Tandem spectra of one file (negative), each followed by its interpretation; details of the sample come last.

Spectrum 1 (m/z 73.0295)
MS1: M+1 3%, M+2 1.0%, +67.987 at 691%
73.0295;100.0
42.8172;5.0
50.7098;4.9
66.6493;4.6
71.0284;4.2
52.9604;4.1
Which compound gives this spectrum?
Best ion formula, uncertain: C3H5O2-. A better scan would help confirm this. Retention 710 s. Collision energy 77.

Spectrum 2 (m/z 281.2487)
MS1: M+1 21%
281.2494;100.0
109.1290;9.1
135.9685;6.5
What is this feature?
Composition C18H33O2-; not identified further. A better scan would help confirm this. Retention 712 s. Collision energy 77.

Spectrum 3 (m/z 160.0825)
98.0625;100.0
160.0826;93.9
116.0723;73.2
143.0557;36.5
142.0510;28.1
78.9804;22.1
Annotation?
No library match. No confident formula. Neutral losses: NH3 to 143.0557. The spectrum may be mixed. Retention 712 s. Collision energy 77.

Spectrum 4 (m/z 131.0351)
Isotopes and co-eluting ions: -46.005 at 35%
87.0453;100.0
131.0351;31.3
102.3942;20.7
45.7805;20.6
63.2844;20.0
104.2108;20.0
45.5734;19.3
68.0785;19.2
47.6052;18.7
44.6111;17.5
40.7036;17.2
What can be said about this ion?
Composition C5H7O4-; not identified further. A better scan would help confirm this. Much of the strong signal is not assigned to this ion. Retention 712 s. Collision energy 77.

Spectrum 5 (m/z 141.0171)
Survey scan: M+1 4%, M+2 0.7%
59.0139;100.0 C2H3O2- loss of C2H3NaO2
What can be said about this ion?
Best ion formula, uncertain: C4H6NaO4-. This ion alone may not settle the call. Estimated probability 0.84. Retention 712 s. Collision energy 77.

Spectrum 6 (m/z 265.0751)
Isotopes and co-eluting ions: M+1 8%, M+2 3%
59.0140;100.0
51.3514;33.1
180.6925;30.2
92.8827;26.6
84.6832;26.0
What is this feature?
Composition C10H17O6S-; not identified further. A better scan would help confirm this. Much of the strong signal is not assigned to this ion. Retention 712 s. Collision energy 77.

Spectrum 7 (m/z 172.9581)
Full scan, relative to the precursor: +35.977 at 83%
154.9478;100.0 C2H3O4S2- loss of H2O
76.9706;32.4 CHO2S- loss of CH4O3S
57.0297;9.5
41.2774;9.1
74.5607;8.9
What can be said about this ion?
Composition C2H5O5S2-; not identified further. A better scan would help confirm this. Estimated probability 0.93. Retention 712 s. Collision energy 77.

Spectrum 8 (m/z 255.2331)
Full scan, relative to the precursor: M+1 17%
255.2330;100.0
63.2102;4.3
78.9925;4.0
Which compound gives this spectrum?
Composition C16H31O2-; not identified further. A better scan would help confirm this. Retention 713 s. Collision energy 77.

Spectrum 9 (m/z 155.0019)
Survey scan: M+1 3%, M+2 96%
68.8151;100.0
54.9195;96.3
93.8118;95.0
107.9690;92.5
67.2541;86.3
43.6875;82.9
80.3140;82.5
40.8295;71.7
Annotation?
Best ion formula, uncertain: C3H7O5S-. A better scan would help confirm this. Much of the strong signal is not assigned to this ion. Retention 713 s. Collision energy 77.

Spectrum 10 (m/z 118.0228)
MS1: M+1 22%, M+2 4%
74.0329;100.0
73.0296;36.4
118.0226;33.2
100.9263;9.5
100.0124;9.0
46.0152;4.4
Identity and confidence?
Composition C4H5O4-; not identified further. What was isolated is the M+1 isotope of that ion. Retention 713 s. Collision energy 77.

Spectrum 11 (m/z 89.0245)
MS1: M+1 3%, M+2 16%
89.0247;100.0 C3H5O3- (precursor)
43.0191;49.3 C2H3O- loss of CH2O2
42.0358;13.0
86.5118;12.8
70.8592;12.6
Best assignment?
Composition C3H5O3-; not identified further. A better scan would help confirm this. Estimated probability 0.98. Retention 714 s. Collision energy 77.

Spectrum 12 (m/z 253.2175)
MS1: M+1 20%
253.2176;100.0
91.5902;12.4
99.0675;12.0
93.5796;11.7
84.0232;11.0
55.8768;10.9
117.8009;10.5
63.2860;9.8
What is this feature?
Composition C16H29O2-; not identified further. A better scan would help confirm this. Retention 715 s. Collision energy 77.

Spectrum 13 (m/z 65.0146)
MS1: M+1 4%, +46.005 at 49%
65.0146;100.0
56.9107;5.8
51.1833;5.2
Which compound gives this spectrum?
Best ion formula, uncertain: C3HN2-. Possibly formed in the source. Retention 715 s. Collision energy 77.

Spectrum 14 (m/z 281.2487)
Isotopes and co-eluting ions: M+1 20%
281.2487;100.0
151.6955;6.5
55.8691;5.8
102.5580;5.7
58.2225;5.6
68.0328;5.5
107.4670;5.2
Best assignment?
Composition C18H33O2-; not identified further. A better scan would help confirm this. Retention 715 s. Collision energy 77.

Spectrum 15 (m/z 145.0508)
101.0609;100.0 C5H9O2- loss of CO2
83.0506;61.5 C5H7O- loss of CH2O3
145.0511;59.2 C6H9O4- (precursor)
56.1210;20.6
77.5471;20.6
78.3243;19.7
What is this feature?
Composition C6H9O4-; not identified further. Estimated probability 1.00. Retention 715 s. Collision energy 77.

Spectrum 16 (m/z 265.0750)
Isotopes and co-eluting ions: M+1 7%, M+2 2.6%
59.0138;100.0 C2H3O2-
205.6162;46.0
What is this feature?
Composition C10H17O6S-; not identified further. A better scan would help confirm this. Estimated probability 0.92. Retention 716 s. Collision energy 77.

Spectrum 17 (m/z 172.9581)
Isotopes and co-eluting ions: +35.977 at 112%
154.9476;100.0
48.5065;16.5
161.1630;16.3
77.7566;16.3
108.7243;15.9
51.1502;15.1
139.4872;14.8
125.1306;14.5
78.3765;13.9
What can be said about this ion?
Composition C2H5O5S2-; not identified further. A better scan would help confirm this. Much of the strong signal is not assigned to this ion. Retention 716 s. Collision energy 77.

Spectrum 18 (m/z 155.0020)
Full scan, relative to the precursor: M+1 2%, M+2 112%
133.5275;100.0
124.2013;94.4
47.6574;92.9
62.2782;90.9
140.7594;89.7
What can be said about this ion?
Best ion formula, uncertain: C3H7O5S-. A better scan would help confirm this. Much of the strong signal is not assigned to this ion. Retention 717 s. Collision energy 77.

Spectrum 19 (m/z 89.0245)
89.0245;100.0 C3H5O3- (precursor)
43.0190;39.7 C2H3O- loss of CH2O2
51.6565;12.6
43.4119;11.2
45.2790;10.3
What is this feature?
Composition C3H5O3-; not identified further. A better scan would help confirm this. Estimated probability 0.98. Retention 717 s. Collision energy 77.

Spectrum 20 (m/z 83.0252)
83.0252;100.0 C3H3N2O- (precursor)
41.0146;50.2
68.0016;12.1 C2N2O-•
What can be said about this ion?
Ion C3H3N2O-, likely [M-H]- of C3H4N2O; structure open. Estimated probability 0.99. Retention 717 s. Collision energy 77.
Candidates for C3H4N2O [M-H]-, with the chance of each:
- N-cyanoacetamide, CC(=O)NC#N (0.39)
- none of these (0.61)

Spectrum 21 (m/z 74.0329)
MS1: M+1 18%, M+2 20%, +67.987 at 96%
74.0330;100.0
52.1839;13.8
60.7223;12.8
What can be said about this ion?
Best ion formula, uncertain: C3H5O2-. What was isolated is the M+1 isotope of that ion. Retention 717 s. Collision energy 77.

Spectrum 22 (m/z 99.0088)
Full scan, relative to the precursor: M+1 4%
55.0190;100.0 C3H3O- loss of CO2
99.0089;99.6 C4H3O3- (precursor)
42.3310;5.2
40.3674;4.4
84.8358;4.2
73.9380;3.9
Identity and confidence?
Ion C4H3O3-, likely [M-H]- of C4H4O3; structure open. A better scan would help confirm this. Estimated probability 0.90. Retention 718 s. Collision energy 77.
Candidates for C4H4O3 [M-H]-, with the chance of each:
- Succinic anhydride, O=C1CCC(=O)O1 (0.30)
- none of these (0.70)

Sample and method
Organism: Escherichia coli
Acquired on: Thermo Orbitrap Exploris 240
Material: bacterial cell pellet
Dose: 4x MIC
Time: 0 h
Strain: clinical isolate
Dataset: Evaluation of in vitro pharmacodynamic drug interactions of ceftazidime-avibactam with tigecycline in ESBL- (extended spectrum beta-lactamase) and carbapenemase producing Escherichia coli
